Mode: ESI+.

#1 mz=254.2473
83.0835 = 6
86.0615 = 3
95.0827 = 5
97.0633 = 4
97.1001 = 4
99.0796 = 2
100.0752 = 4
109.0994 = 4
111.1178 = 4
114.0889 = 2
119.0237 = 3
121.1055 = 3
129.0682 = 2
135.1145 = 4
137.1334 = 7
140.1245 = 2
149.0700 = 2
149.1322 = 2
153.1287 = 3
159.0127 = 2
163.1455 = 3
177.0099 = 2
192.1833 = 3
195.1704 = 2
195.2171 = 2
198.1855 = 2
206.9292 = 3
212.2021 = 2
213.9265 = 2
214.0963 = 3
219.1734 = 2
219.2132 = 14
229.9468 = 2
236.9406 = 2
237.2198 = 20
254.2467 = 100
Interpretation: Probably FA 16:1 amide, C16H31NO, as [M+H]+. tR 345 s.

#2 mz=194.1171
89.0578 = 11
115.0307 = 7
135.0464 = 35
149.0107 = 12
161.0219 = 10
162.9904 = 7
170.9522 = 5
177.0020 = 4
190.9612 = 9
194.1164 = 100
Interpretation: Tentative composition C11H16NO2+. tR 352 s.

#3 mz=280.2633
81.0687 = 11 (C6H9+ (C12H25NO lost))
83.0839 = 7
95.0836 = 14
97.0999 = 9 (C7H13+ (C11H21NO lost))
100.0760 = 3 (C5H10NO+ (C13H24 lost))
107.0856 = 4 (C8H11+ (C10H23NO lost))
109.1000 = 7 (C8H13+ (C10H21NO lost))
111.1148 = 3
114.0891 = 5
119.0836 = 4
121.1027 = 5
123.1149 = 7
125.0958 = 3 (C8H13O+ (C10H21N lost))
128.1072 = 4 (C7H14NO+ (C11H20 lost))
135.1159 = 9 (C10H15+ (C8H19NO lost))
137.1306 = 5
140.1068 = 5 (C8H14NO+ (C10H20 lost))
142.1217 = 7 (C8H16NO+ (C10H18 lost))
149.1314 = 4 (C11H17+ (C7H17NO lost))
151.1483 = 4 (C11H19+ (C7H15NO lost))
153.1255 = 3
161.1308 = 10
163.1434 = 4
165.1264 = 4 (C11H17O+ (C7H17N lost))
165.1640 = 13 (C12H21+ (C6H13NO lost))
170.1534 = 13 (C10H20NO+ (C8H14 lost))
175.1466 = 4
179.1416 = 4 (C12H19O+ (C6H15N lost))
179.1760 = 10
189.1618 = 4
221.2319 = 6
245.2265 = 33 (C18H29+ (H2O + NH3 lost))
246.2288 = 5
263.2355 = 72 (C18H31O+ (NH3 lost))
264.2401 = 13
280.2632 = 100 (precursor)
Interpretation: Tentatively the lipid FA 18:2 amide (C18H33NO, [M+H]+). tR 357 s.

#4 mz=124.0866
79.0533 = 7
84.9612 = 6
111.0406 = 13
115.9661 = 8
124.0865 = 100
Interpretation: Tentative composition C6H10N3+. tR 343 s.

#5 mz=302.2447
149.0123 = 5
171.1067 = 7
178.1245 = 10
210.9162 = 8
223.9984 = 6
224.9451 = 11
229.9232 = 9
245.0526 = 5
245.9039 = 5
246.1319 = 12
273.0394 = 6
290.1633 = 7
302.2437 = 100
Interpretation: Composition C18H33NNaO+; not identified further. This ion alone may not settle the call. tR 359 s.

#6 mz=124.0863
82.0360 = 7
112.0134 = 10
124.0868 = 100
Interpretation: Composition C6H10N3+; not identified further. This scan alone may not settle the call. tR 341 s.

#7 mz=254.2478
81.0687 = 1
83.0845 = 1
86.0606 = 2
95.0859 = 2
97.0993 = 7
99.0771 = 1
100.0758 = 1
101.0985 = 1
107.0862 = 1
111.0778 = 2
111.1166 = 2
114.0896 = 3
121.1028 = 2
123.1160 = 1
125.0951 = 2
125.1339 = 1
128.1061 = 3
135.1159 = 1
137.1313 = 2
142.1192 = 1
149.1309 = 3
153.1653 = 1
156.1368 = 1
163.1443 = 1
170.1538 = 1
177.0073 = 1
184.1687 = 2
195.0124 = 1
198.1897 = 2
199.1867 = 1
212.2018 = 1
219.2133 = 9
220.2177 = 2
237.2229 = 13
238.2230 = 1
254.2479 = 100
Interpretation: Composition C16H32NO+; not identified further. This scan alone may not settle the call. tR 332 s.

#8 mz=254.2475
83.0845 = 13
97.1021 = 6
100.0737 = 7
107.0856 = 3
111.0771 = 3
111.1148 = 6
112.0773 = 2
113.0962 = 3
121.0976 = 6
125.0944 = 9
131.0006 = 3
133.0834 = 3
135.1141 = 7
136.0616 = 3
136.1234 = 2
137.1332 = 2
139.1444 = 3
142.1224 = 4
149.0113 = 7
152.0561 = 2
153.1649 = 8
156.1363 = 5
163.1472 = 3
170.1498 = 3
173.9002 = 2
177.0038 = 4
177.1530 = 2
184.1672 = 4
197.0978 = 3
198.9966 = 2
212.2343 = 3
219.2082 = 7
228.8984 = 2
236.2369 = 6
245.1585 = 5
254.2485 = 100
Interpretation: Composition C16H32NO+; not identified further. This scan alone may not settle the call. tR 343 s.

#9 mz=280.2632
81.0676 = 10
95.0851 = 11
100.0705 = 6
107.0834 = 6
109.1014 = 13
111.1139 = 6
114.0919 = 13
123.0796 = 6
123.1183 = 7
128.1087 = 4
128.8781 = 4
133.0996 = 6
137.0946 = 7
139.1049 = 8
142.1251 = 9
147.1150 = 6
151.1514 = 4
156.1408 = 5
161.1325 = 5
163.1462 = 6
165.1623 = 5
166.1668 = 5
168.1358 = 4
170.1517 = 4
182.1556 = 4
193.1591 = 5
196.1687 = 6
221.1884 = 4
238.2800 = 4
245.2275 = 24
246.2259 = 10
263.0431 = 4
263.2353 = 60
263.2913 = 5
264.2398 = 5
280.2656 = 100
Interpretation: Mass differences fit NH3 to 263.2353. Formula candidates: C18H34NO+ (score 0.87, explains 57%). Top candidate: [M+H]+ of C18H33NO. Under C18H34NO+: peaks explained: 263.2353 C18H31O+, 245.2275 C18H29+, 221.1884 C15H25O+, 196.1687 C12H22NO+, 193.1591 C13H21O+, 165.1623 C12H21+, 137.0946 C9H13O+, 133.0996 C10H13+, 123.0796 C8H11O+, 114.0919 C6H12NO+, 109.1014 C8H13+, 95.0851 C7H11+. tR 363 s.

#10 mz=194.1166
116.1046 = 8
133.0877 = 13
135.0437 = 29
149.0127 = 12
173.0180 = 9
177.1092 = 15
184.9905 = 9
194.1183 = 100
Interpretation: Tentative composition C11H16NO2+. tR 355 s.

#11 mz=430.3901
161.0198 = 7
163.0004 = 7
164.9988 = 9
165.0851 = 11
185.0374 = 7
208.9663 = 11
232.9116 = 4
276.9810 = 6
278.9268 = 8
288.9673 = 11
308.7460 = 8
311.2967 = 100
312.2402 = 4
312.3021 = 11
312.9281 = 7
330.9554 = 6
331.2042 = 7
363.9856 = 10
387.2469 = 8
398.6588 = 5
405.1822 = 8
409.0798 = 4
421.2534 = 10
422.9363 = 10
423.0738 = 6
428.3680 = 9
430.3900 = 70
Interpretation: Tentative composition C25H52NO4+. tR 350 s.

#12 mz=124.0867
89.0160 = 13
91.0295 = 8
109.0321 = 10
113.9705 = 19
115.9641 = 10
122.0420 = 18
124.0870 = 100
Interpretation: Likely formula C6H9N3 ([M+H]+, ion C6H10N3+). tR 351 s.

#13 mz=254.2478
81.0702 = 1 (C6H9+ (C10H23NO lost))
83.0852 = 4 (C6H11+ (C10H21NO lost))
84.0825 = 1
95.0822 = 1
97.0697 = 2
97.0995 = 3
100.0750 = 2 (C5H10NO+ (C11H22 lost))
107.0842 = 2 (C8H11+ (C8H21NO lost))
109.0992 = 1
110.0837 = 1
111.0766 = 1
111.1136 = 2
114.0911 = 4 (C6H12NO+ (C10H20 lost))
123.1159 = 2 (C9H15+ (C7H17NO lost))
128.1055 = 3 (C7H14NO+ (C9H18 lost))
135.1158 = 3 (C10H15+ (C6H17NO lost))
137.1317 = 1 (C10H17+ (C6H15NO lost))
139.1489 = 1 (C10H19+ (C6H13NO lost))
141.1268 = 1 (C9H17O+ (C7H15N lost))
142.1193 = 1
149.1315 = 2
153.1224 = 1
153.1650 = 1
156.1386 = 1 (C9H18NO+ (C7H14 lost))
163.1492 = 1
170.1506 = 2
173.9036 = 1
177.1624 = 1 (C13H21+ (C3H11NO lost))
184.1674 = 1
198.1804 = 1
212.2402 = 1
219.2114 = 8 (C16H27+ (H2O + NH3 lost))
220.2134 = 1
237.2208 = 12 (C16H29O+ (NH3 lost))
238.2256 = 1
254.2474 = 100 (precursor)
Interpretation: Probably FA 16:1 amide, C16H31NO, as [M+H]+. tR 333 s.

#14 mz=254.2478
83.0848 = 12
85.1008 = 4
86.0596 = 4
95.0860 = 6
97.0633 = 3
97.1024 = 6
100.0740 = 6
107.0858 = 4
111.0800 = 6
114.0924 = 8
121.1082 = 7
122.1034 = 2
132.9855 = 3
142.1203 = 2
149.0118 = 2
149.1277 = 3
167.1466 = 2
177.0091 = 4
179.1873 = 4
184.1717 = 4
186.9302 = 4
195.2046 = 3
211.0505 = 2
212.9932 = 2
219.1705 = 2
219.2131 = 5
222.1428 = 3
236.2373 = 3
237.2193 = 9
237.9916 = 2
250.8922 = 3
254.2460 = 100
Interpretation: Likely formula C16H31NO ([M+H]+, ion C16H32NO+). tR 344 s.

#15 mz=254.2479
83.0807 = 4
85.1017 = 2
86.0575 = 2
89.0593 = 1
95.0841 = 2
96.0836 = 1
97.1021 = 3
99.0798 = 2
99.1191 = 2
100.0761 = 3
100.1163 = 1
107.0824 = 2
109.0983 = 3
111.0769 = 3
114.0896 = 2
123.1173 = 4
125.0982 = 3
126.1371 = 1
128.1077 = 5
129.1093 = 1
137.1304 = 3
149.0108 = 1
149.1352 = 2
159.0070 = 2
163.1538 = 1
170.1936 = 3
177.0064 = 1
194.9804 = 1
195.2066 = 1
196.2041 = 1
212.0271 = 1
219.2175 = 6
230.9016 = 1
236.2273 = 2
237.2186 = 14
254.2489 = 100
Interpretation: Tentative composition C16H32NO+. tR 336 s.

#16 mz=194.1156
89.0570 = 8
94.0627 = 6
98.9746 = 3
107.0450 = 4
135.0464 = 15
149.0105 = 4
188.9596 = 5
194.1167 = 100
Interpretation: Tentative composition C11H16NO2+. This scan alone may not settle the call. tR 362 s.

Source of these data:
Sample origin: Mus musculus
MS platform: maXis
Project: CalTech murine model autism study
MassIVE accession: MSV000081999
